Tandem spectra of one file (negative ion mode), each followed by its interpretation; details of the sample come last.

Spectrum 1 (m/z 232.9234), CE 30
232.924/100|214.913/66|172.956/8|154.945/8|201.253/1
Likely inorganic or metal-containing ion. (p = 0.80). Eluted at 4.5 min.

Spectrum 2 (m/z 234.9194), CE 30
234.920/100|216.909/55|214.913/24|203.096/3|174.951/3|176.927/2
Likely inorganic or metal-containing ion. This scan alone may not settle the call. (p = 0.78). Eluted at 4.5 min.

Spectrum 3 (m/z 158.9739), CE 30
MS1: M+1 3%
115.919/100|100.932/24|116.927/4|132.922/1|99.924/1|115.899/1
Likely inorganic or metal-containing ion. (p = 0.80). Eluted at 4.5 min.

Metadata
Source: Homo sapiens
Instrument: Thermo Q Exactive Plus Orbitrap
Material: jejunum lumen supernatant
Time: time point 12
Method: CSH, negative mode
Run details: factor: Time point 12
Title: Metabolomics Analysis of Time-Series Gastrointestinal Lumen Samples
